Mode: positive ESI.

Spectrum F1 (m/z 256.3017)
{"peaks": {"256.301": [999, "C17H38N+ (precursor)"], "144.175": [298, "C9H22N+ (C8H16 lost)"], "186.224": 130, "172.206": [73, "C11H26N+ (C6H12 lost)"], "98.961": 44, "142.159": [40, "C9H20N+ (C8H18 lost)"], "81.038": 34, "200.239": [33, "C13H30N+ (C4H8 lost)"], "126.971": 31, "145.182": 31}}
Annotation: Ion formula probably C17H38N+. Retention 11.9 min.

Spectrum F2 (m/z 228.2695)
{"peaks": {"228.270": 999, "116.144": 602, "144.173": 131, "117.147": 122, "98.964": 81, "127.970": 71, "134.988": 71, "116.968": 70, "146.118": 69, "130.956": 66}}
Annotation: Ion formula probably C15H34N+. Retention 12.1 min.

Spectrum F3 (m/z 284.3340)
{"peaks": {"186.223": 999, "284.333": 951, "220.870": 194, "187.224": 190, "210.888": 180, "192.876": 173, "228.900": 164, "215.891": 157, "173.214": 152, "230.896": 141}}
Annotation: No annotation. Retention 11.3 min.

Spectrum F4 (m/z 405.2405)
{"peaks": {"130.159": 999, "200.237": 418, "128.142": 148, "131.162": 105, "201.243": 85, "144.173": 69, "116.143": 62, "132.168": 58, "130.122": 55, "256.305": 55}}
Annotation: Fragments with one fitting formula: 144.173 C9H22N+, 130.159 C8H20N+, 128.142 C8H18N+, 116.143 C7H18N+. Retention 12.8 min.

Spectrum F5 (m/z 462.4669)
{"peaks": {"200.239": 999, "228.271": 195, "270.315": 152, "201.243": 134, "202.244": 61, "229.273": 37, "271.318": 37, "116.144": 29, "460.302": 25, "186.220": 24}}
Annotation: Candidate ion formulas, none certain: C31H60NO+ (46% of fragment height). If C31H60NO+: peaks explained: 270.315 C18H40N+, 228.271 C15H34N+, 200.239 C13H30N+. Retention 11.6 min.

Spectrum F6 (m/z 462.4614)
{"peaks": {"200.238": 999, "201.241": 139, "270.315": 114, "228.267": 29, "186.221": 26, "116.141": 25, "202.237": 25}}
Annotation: Candidate ion formulas, none certain: C31H60NO+ (49% of fragment height). Retention 12.6 min.

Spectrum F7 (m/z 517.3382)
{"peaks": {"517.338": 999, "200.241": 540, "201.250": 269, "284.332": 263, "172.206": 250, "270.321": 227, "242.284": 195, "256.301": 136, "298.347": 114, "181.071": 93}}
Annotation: Fragments with one fitting formula: 172.206 C11H26N+. Retention 11.3 min.

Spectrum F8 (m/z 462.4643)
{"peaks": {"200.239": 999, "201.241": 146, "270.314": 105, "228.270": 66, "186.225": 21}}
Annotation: Candidate ion formulas, none certain: C31H60NO+ (46% of fragment height). If C31H60NO+: fragments: 270.314 C18H40N+, 228.270 C15H34N+, 200.239 C13H30N+. Retention 12.1 min.

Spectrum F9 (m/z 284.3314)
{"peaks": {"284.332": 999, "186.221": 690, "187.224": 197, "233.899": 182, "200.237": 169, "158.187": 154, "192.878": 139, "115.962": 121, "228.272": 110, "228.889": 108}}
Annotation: Ion formula probably C19H42N+. Retention 12.4 min.

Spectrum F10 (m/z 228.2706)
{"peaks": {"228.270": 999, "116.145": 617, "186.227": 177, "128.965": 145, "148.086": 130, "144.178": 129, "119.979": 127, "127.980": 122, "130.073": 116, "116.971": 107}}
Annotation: Ion formula probably C15H34N+. This scan alone may not settle the call. Retention 11.6 min.

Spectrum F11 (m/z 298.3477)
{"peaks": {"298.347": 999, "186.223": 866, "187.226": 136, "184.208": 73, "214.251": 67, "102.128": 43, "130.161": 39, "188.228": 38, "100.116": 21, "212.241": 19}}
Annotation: Candidate ion formulas, none certain: C20H44N+ (45% of fragment height). The first would be C20H43N as [M+H]+. If C20H44N+: peaks explained: 214.251 C14H32N+, 186.223 C12H28N+, 184.208 C12H26N+, 102.128 C6H16N+. Retention 12.2 min.

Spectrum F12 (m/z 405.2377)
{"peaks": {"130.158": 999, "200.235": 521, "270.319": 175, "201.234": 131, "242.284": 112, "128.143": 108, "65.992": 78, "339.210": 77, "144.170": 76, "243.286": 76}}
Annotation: Fragments with one fitting formula: 130.158 C8H20N+, 128.143 C8H18N+. Retention 13.3 min.

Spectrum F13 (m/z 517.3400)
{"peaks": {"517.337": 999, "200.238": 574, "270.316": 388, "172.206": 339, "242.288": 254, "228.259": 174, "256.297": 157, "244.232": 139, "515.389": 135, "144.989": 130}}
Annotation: Fragments with one fitting formula: 172.206 C11H26N+. Retention 11.9 min.

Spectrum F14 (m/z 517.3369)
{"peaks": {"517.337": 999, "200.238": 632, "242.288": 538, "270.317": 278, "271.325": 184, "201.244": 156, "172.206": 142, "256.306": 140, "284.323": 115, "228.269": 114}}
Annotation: Fragments with one fitting formula: 172.206 C11H26N+. Retention 11.3 min.

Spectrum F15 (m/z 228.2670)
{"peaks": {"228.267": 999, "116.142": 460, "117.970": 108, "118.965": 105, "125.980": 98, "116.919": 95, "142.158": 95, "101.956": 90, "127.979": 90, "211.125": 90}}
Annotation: Ion formula probably C15H34N+. This scan alone may not settle the call. Retention 13.2 min.

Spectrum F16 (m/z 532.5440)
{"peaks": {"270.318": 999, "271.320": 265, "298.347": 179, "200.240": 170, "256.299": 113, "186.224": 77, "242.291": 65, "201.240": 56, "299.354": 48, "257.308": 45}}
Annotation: Candidate ion formulas, none certain: C36H70NO+ (46% of fragment height). If C36H70NO+: main product ions: 298.347 C20H44N+, 270.318 C18H40N+, 256.299 C17H38N+, 200.240 C13H30N+, 186.224 C12H28N+. Retention 11.6 min.

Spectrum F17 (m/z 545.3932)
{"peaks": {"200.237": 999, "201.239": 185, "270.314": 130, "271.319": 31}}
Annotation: Candidate ion formulas, none certain: C32H53N2O5+ (67% of fragment height). Retention 13.0 min.

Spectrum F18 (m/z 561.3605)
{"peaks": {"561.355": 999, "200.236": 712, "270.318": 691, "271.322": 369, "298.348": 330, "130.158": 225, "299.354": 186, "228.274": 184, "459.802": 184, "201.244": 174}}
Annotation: Fragments with one fitting formula: 130.158 C8H20N+. Retention 12.5 min.

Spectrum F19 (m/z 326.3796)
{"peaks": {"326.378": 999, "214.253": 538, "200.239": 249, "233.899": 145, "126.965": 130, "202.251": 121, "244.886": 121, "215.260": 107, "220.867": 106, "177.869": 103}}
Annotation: Ion formula probably C22H48N+. This scan alone may not settle the call. Retention 12.0 min.

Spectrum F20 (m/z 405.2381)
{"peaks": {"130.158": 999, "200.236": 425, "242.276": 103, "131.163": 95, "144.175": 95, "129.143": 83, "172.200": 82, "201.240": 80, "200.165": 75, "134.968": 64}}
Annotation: Fragments with one fitting formula: 144.175 C9H22N+, 130.158 C8H20N+. Retention 13.3 min.

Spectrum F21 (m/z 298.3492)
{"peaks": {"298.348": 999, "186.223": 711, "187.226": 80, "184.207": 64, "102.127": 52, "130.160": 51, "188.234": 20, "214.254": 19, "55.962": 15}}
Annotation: Fragments with one fitting formula: 130.160 C8H20N+, 102.127 C6H16N+. Candidate ion formulas, none certain: C20H44N+ (48% of fragment height). Retention 11.7 min.

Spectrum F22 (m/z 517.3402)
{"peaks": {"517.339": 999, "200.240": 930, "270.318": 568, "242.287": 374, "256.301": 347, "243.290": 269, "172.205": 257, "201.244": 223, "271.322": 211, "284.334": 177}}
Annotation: Fragments with one fitting formula: 172.205 C11H26N+. Retention 11.4 min.

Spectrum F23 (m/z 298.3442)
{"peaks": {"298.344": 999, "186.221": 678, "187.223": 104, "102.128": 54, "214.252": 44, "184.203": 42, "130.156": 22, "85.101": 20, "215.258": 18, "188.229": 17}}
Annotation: Fragments with one fitting formula: 102.128 C6H16N+. Candidate ion formulas, none certain: C20H44N+ (42% of fragment height). Retention 13.3 min.

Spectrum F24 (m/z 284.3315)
{"peaks": {"186.222": [999, "C12H28N+ (C7H14 lost)"], "284.333": [885, "C19H42N+ (precursor)"], "200.237": [284, "C13H30N+ (C6H12 lost)"], "210.889": 178, "228.272": 158, "222.868": 157, "187.228": 151, "115.966": 127, "220.873": 118, "230.883": 117}}
Annotation: Ion formula probably C19H42N+. Retention 11.8 min.

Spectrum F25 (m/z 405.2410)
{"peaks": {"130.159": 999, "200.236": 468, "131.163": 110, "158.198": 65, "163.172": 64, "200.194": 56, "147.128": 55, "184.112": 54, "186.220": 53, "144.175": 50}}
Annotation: Fragments with one fitting formula: 144.175 C9H22N+, 130.159 C8H20N+. Retention 12.8 min.

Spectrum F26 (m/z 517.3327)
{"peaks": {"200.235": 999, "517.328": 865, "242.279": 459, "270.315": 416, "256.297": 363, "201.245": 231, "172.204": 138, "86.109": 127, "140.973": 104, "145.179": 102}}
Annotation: Fragments with one fitting formula: 172.204 C11H26N+. Retention 12.9 min.

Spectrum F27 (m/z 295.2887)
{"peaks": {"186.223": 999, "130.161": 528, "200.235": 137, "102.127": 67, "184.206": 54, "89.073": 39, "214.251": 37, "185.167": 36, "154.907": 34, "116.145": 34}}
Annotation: Fragments with one fitting formula: 130.161 C8H20N+. Retention 11.5 min.

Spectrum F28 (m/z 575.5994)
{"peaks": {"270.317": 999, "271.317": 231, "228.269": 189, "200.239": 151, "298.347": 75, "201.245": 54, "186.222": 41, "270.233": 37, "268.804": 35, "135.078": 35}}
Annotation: Candidate ion formulas, none certain: C37H75N4+ (53% of fragment height). Retention 11.9 min.

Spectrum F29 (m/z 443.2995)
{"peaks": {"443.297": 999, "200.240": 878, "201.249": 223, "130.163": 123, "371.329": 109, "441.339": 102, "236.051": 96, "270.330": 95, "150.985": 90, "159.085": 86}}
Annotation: No confident match or formula. Retention 12.4 min.

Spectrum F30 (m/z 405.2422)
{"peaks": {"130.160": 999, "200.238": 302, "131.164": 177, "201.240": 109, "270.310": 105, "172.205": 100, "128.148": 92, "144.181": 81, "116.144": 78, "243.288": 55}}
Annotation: Fragments with one fitting formula: 172.205 C11H26N+, 130.160 C8H20N+, 116.144 C7H18N+. Retention 11.8 min.

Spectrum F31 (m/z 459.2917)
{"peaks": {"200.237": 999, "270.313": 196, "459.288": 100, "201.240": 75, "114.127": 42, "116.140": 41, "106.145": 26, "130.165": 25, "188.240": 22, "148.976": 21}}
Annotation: Candidate ion formulas, none certain: C23H43N2O5S+ (58% of fragment height). Retention 12.8 min.

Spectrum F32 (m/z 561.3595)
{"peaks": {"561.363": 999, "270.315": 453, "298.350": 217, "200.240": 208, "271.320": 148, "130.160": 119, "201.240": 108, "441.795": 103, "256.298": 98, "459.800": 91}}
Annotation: Fragments with one fitting formula: 130.160 C8H20N+. Retention 12.3 min.

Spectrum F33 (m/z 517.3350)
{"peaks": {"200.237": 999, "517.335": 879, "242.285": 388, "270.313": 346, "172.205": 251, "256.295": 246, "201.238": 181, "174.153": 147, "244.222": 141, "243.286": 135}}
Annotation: Fragments with one fitting formula: 172.205 C11H26N+. Retention 12.4 min.

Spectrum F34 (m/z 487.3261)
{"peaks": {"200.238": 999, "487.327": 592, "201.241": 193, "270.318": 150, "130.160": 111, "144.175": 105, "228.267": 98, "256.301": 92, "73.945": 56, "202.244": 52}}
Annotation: Fragments with one fitting formula: 144.175 C9H22N+, 130.160 C8H20N+. Retention 11.6 min.

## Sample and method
Source given for the study: environmental samples
Mass spectrometer: maXis
Preparation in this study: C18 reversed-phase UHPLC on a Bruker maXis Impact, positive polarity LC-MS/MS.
Setting: cave
Material: bacterial isolate
Study: Cave Bacteria Metabolic Profiling
Keywords: Cave Bacteria
